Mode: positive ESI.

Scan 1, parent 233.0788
73.029 100 C3H5O2+
79.869 2
95.089 3
96.922 8
116.071 4
151.033 10
164.930 10
188.092 55
192.120 3
217.107 6
233.079 22 precursor
Annotation?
Ion formula probably C11H14NaO4+. This ion alone may not settle the call. RT = 400 s

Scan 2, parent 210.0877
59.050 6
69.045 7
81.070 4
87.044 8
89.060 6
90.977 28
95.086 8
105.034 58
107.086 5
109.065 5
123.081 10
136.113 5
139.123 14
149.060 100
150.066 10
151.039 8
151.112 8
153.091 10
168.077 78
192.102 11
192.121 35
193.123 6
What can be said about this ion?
Likely formula C9H11N3O3 ([M+H]+, ion C9H12N3O3+). RT = 407 s

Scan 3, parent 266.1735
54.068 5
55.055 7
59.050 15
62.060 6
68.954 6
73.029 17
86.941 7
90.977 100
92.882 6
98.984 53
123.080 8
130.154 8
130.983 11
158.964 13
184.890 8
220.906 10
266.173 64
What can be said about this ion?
Ion formula C13H25NNaO3+; adduct and structure open. This ion alone may not settle the call. RT = 408 s

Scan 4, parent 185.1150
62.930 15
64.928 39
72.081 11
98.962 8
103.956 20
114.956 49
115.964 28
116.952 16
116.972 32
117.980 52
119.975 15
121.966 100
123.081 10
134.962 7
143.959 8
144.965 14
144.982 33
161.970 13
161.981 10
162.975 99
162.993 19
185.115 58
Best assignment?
Likely inorganic or metal-containing ion. RT = 411 s

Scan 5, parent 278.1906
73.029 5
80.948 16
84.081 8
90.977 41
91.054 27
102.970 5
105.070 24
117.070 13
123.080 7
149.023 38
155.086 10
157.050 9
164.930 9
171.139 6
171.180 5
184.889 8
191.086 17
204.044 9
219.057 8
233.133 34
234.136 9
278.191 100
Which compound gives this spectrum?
Ion formula C20H24N+; adduct and structure open. RT = 412 s

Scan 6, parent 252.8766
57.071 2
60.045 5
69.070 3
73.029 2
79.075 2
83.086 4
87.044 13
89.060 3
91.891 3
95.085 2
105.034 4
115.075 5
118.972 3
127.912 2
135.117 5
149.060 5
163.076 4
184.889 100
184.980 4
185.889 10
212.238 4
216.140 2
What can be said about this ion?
Likely inorganic or metal-containing ion. A better scan would help confirm this. RT = 413 s

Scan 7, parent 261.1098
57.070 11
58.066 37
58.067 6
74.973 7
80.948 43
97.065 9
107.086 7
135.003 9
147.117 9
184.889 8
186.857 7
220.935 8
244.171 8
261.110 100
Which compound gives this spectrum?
Low-mass fragments fit 147.117 C11H15+, 107.086 C8H11+, 97.065 C6H9O+, 58.066 C3H8N+, 57.070 C4H9+. Formula: undetermined. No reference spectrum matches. RT = 414 s

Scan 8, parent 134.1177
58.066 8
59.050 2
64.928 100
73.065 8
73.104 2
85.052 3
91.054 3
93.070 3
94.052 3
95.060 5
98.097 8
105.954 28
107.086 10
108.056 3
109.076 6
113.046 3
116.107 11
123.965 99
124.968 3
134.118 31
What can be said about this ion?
Likely formula C6H15NO2 ([M+H]+, ion C6H16NO2+). Some main peaks are unassigned, so the spectrum may be mixed. RT = 418 s

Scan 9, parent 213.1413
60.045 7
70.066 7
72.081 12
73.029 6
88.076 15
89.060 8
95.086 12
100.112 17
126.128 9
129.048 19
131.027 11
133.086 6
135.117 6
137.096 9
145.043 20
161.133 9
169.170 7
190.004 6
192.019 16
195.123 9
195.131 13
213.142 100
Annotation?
Losses from the precursor: H2O to 195.131. Low-mass fragments fit 135.117 C10H15+, 126.128 C8H16N+, 100.112 C6H14N+, 95.086 C7H11+, 72.081 C4H10N+, 70.066 C4H8N+. Often a marker: 70.066 (proline immonium); isomers are possible. Formula: undetermined. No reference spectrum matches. RT = 420 s

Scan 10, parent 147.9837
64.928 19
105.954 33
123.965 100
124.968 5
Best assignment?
Likely inorganic or metal-containing ion. RT = 423 s

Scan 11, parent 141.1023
56.050 19 C3H6N+ (C4H7NO lost)
58.029 17 C2H4NO+ (C5H9N lost)
58.066 20 C3H8N+ (C4H5NO lost)
59.061 42 C2H7N2+ (C5H6O lost)
60.045 21 C2H6NO+ (C5H7N lost)
69.045 66 C3H5N2+ (C4H8O lost)
70.065 19 C4H8N+ (C3H5NO lost)
73.029 24
74.097 25 C4H12N+ (C3HNO lost)
82.065 31 C5H8N+ (C2H5NO lost)
95.060 51 C5H7N2+ (C2H6O lost)
97.076 31 C5H9N2+ (C2H4O lost)
98.071 45
99.055 18 C4H7N2O+ (C3H6 lost)
99.092 42 C5H11N2+ (C2H2O lost)
100.051 100
100.087 32
100.112 39
101.071 39 C4H9N2O+ (C3H4 lost)
112.087 19
113.964 37
141.102 35 precursor
Identity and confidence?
Ion formula probably C7H13N2O+. RT = 426 s

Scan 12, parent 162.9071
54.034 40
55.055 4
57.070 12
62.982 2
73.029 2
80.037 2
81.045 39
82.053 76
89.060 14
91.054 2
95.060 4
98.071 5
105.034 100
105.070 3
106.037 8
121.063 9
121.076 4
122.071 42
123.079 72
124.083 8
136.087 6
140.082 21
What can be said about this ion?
Formula: undetermined. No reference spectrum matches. RT = 427 s

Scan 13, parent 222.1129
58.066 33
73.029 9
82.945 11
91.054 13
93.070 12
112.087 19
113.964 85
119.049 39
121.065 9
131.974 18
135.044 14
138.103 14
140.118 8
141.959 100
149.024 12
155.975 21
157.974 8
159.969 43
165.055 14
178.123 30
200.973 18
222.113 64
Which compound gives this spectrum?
Ion formula probably C12H16NO3+. Some main peaks are unassigned, so the spectrum may be mixed. RT = 434 s

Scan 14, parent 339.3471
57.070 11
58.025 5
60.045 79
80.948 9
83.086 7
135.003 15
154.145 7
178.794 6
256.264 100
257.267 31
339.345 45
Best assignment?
Tentatively N-cyclohexylhexadecanamide, CCCCCCCCCCCCCCCC(=O)NC1CCCCC1 or a related isomer (C22H43NO, [M+H]+). The selected precursor is its M+1 isotope peak. RT = 439 s

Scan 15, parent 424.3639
59.050 7 C3H7O+
60.045 17
60.943 6
69.070 7 C5H9+
89.060 100
90.977 10
133.086 52
137.888 8
145.193 9
162.198 9
177.113 7
197.793 8
205.895 8
226.217 11 C14H28NO+
239.149 51 C10H23O6+
281.993 8
300.895 7
361.099 8
What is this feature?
Tentatively Laureth-5, CCCCCCCCCCCCOCCOCCOCCOCCOCCO or a related isomer (C22H46O6, [M+NH4]+). Likely class: Organooxygen compounds. RT = 442 s.
Possible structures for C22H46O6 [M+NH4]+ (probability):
  Laureth-5, CCCCCCCCCCCCOCCOCCOCCOCCOCCO (66%)
  CCCCCCCCCCC(C)OCCOCCOCCOCCOCCO (6%)
  something else (28%)

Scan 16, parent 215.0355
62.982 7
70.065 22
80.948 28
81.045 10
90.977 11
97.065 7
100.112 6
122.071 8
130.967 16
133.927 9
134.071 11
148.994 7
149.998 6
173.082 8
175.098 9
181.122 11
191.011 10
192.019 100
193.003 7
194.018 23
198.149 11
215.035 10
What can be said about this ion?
Low-mass fragments fit 97.065 C6H9O+. Formula: undetermined. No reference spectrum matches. RT = 445 s

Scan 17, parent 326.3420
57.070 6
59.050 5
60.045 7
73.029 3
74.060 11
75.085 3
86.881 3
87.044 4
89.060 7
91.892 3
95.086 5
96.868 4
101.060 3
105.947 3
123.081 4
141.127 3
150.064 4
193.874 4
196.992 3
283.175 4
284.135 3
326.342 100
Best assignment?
Low-mass fragments fit 123.081 C8H11O+, 101.060 C5H9O2+, 95.086 C7H11+, 89.060 C4H9O2+, 87.044 C4H7O2+, 74.060 C3H8NO+, 73.029 C3H5O2+, 60.045 C2H6NO+, 59.050 C3H7O+, 57.070 C4H9+. Often a marker: 89.060 (polyethylene glycol unit); isomers are possible. Formula: undetermined. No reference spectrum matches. RT = 464 s

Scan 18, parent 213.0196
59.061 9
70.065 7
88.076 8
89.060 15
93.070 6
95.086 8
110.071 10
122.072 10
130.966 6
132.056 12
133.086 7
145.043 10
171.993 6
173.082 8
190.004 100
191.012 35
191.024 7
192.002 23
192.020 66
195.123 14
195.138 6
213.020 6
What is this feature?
Likely iron adduct ion: FeC6H11N3O2+. RT = 484 s

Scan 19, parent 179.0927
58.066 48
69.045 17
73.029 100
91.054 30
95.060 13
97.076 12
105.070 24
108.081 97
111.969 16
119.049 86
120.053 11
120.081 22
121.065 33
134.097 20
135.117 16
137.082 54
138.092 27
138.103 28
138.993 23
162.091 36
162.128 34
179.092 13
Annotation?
Ion formula C8H11N4O+; adduct and structure open. A better scan would help confirm this. RT = 488 s

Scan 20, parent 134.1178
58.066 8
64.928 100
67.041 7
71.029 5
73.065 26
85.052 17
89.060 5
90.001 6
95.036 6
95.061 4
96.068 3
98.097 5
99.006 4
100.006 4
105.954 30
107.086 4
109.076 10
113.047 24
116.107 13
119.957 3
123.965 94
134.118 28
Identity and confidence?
Likely formula C6H15NO2 ([M+H]+, ion C6H16NO2+). Some main peaks are unassigned, so the spectrum may be mixed. RT = 493 s

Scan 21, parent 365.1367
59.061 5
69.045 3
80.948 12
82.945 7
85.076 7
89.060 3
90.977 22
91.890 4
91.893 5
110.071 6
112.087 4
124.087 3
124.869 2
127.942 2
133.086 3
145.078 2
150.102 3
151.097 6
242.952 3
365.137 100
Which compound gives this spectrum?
Ion formula C20H22NaO5+; adduct and structure open. This ion alone may not settle the call. RT = 493 s

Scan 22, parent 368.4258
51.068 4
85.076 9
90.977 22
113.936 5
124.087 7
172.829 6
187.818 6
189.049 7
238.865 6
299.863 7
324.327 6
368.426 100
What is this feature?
Ion formula probably C25H54N+. RT = 494 s

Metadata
Instrument: Q Exactive
Run type: pooled QC
Method: C18 positive mode DDA Q Exactive
Dataset: Maternal Infant Mouse Antibiotics
Keywords: antibiotics, milk
